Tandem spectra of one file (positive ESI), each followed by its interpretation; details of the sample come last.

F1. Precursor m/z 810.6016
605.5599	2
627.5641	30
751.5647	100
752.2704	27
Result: Likely the lipid PC 36:1 (C44H86NO8P, [M+Na]+). This scan alone may not settle the call. Confidence 0.73. RT = 22.2 min.
Peak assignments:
751.5647 C42H81NaO7P+ (loss of C2H5NO)

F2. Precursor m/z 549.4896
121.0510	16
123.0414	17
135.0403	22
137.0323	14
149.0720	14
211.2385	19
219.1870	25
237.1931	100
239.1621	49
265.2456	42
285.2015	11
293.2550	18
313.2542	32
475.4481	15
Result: The ion is C35H65O4+. This scan alone may not settle the call. Much of the strong signal is not assigned to this ion. RT = 22.3 min

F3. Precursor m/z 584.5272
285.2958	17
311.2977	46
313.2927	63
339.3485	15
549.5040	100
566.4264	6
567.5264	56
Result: Ion formula probably C35H70NO5+. Much of the strong signal is not assigned to this ion. RT = 22.3 min

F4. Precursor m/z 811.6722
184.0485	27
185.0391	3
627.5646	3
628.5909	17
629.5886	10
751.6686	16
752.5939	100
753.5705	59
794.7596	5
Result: Ion formula probably C47H92N2O6P+. This scan alone may not settle the call. RT = 22.4 min

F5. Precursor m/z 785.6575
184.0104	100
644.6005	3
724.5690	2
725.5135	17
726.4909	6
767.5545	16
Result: Ion formula probably C45H90N2O6P+. This scan alone may not settle the call. RT = 22.5 min

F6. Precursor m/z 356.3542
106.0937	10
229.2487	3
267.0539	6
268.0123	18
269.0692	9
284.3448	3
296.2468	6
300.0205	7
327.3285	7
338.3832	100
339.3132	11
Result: The ion is C22H46NO2+. Much of the strong signal is not assigned to this ion. RT = 22.5 min

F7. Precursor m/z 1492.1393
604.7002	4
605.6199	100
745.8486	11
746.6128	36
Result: Ion formula probably C82H161N2O16P2+. This ion alone may not settle the call. Much of the strong signal is not assigned to this ion. RT = 22.5 min

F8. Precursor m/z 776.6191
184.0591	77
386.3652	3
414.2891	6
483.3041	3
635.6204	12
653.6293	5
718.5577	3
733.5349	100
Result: Ion formula probably C43H87NO8P+. This scan alone may not settle the call. Much of the strong signal is not assigned to this ion. RT = 22.6 min

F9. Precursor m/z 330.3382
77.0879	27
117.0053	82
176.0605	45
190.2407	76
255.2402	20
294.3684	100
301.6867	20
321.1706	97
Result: Ion formula probably C20H44NO2+. Much of the strong signal is not assigned to this ion. RT = 22.8 min

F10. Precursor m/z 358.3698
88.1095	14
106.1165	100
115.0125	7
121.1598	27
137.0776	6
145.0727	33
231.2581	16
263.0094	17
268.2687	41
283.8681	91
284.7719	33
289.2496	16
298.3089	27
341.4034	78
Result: Ion formula probably C22H48NO2+. RT = 22.8 min

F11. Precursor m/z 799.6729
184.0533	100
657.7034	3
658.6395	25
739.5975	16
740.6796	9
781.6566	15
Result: Ion C46H92N2O6P+, likely [M+H]+ of C46H91N2O6P; structure open. This scan alone may not settle the call. Confidence 0.84. RT = 22.9 min

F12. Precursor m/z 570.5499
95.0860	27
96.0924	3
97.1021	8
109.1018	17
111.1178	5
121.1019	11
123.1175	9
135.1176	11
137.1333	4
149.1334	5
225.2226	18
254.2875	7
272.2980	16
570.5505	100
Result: Ion formula probably C35H72NO4+. This scan alone may not settle the call. Confidence 0.75. RT = 22.9 min.
Peak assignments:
95.0860 C7H11+
97.1021 C7H13+
109.1018 C8H13+
111.1178 C8H15+
121.1019 C9H13+
123.1175 C9H15+
135.1176 C10H15+
137.1333 C10H17+
149.1334 C11H17+
225.2226 C15H29O+
570.5505 C35H72NO4+ precursor

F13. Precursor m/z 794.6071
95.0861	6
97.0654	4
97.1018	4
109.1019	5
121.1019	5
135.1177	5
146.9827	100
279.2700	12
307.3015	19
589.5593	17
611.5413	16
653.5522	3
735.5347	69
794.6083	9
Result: Tentatively the lipid PC O-36:2 (C44H86NO7P, [M+Na]+). Confidence 0.65. RT = 22.9 min.
Peak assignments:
95.0861 C7H11+
97.0654 C6H9O+
109.1019 C8H13+
121.1019 C9H13+
135.1177 C10H15+
146.9827 C2H5NaO4P+
279.2700 C19H35O+
307.3015 C21H39O+
589.5593 C39H73O3+
735.5347 C41H77NaO7P+ (loss of C3H9N)
794.6083 C44H86NNaO7P+ precursor

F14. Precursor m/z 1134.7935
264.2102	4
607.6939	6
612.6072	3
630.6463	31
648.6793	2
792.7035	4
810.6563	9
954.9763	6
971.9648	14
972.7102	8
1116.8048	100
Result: Ion formula probably C60H112NO18+. This scan alone may not settle the call. RT = 22.9 min

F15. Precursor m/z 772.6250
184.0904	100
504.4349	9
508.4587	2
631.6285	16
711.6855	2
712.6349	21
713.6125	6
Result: Ion formula probably C44H87NO7P+. Confidence 0.75. RT = 23.0 min

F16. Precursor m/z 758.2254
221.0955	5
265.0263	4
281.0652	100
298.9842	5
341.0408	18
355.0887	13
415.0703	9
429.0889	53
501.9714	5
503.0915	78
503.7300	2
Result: Reads as siloxane background ion. Confidence 0.95. RT = 23.0 min

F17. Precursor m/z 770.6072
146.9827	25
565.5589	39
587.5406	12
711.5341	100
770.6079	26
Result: Ion C42H86NNaO7P+, likely [M+Na]+ of C42H86NO7P; structure open. Confidence 0.87. RT = 23.0 min.
Peak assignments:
146.9827 C2H5NaO4P+
565.5589 C37H73O3+
587.5406 C37H72NaO3+ (loss of C5H14NO4P)
711.5341 C39H77NaO7P+ (loss of C3H9N)
770.6079 C42H86NNaO7P+ precursor

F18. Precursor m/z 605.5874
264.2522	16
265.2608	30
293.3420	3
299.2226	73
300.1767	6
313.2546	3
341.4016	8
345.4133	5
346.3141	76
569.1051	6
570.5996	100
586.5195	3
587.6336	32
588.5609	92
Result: Reads as inorganic or metal-containing ion. This scan alone may not settle the call. Confidence 0.78. RT = 23.0 min

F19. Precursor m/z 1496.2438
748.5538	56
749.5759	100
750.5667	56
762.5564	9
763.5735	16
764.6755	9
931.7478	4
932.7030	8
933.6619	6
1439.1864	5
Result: The ion is C84H173N2O14P2+. This ion alone may not settle the call. Much of the strong signal is not assigned to this ion. RT = 23.0 min

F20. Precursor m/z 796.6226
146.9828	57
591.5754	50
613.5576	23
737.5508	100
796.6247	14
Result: Ion formula probably C44H88NNaO7P+. Confidence 0.80. RT = 23.0 min.
Peak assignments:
146.9828 C2H5NaO4P+
591.5754 C39H75O3+
737.5508 C41H79NaO7P+ (loss of C3H9N)
796.6247 C44H88NNaO7P+ precursor

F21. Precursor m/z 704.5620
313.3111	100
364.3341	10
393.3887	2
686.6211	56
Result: Ion formula probably C39H79NO7P+. Confidence 0.84. RT = 23.1 min.
Peak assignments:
313.3111 C20H41O2+

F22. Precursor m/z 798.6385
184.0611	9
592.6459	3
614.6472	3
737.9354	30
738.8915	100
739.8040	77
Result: Ion formula probably C46H89NO7P+. This scan alone may not settle the call. Much of the strong signal is not assigned to this ion. RT = 23.1 min

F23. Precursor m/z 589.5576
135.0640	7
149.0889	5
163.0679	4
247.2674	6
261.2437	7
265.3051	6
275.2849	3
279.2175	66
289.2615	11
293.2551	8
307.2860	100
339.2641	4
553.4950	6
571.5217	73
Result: The ion is C39H73O3+. This scan alone may not settle the call. Much of the strong signal is not assigned to this ion. RT = 23.2 min

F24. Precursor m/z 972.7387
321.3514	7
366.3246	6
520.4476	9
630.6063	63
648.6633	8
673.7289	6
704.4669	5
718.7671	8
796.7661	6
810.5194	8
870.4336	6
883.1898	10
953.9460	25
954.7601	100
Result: Ion formula probably C54H102NO13+. This scan alone may not settle the call. RT = 23.2 min

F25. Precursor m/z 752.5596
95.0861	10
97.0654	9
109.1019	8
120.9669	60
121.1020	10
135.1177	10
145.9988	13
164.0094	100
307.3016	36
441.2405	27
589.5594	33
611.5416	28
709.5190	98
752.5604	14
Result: Ion C41H80NNaO7P+, likely [M+Na]+ of C41H80NO7P; structure open. This scan alone may not settle the call. Confidence 0.73. RT = 23.3 min.
Peak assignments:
95.0861 C7H11+
97.0654 C6H9O+
109.1019 C8H13+
121.1020 C9H13+
135.1177 C10H15+
145.9988 C2H6NNaO3P+
164.0094 C2H8NNaO4P+
307.3016 C21H39O+
441.2405 C21H39NaO6P+
589.5594 C39H73O3+ (loss of C2H7NNaO4P)
611.5416 C39H72NaO3+ (loss of C2H8NO4P)
709.5190 C39H75NaO7P+ (loss of C2H5N)
752.5604 C41H80NNaO7P+ precursor

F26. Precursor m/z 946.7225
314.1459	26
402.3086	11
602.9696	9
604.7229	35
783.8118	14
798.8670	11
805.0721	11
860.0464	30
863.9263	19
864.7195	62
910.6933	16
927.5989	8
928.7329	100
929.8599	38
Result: Ion formula probably C52H100NO13+. This scan alone may not settle the call. RT = 23.3 min

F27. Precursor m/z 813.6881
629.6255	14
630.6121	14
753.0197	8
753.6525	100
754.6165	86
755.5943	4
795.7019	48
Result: Ion formula probably C47H94N2O6P+. This scan alone may not settle the call. RT = 23.4 min

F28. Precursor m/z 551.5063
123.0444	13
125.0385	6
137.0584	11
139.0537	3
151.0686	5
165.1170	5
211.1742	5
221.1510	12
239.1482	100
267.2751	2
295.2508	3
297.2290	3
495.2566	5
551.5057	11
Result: The ion is C35H67O4+. This scan alone may not settle the call. Much of the strong signal is not assigned to this ion. RT = 23.4 min

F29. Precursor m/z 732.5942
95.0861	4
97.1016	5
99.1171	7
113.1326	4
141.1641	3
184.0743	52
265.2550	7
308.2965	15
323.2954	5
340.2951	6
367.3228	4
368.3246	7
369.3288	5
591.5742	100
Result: Ion formula probably C41H83NO7P+. Confidence 0.81. RT = 23.4 min.
Peak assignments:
95.0861 C7H11+
97.1016 C7H13+
99.1171 C7H15+
113.1326 C8H17+
184.0743 C5H15NO4P+
265.2550 C18H33O+
308.2965 C20H38NO+
323.2954 C21H39O2+
367.3228 C23H43O3+
591.5742 C39H75O3+ (loss of C2H8NO4P)

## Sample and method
Source: Homo sapiens
MS platform: LTQ Orbitrap Velos
Preparation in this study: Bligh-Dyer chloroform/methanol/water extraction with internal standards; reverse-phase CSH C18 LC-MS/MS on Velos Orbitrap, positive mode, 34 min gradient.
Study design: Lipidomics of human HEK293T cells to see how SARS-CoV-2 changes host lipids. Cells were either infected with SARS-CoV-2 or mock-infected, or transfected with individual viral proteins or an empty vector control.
This injection: treatment: viral protein orf9b plasmid; strain: HEK293T; time: 48 h; material: cells
Project: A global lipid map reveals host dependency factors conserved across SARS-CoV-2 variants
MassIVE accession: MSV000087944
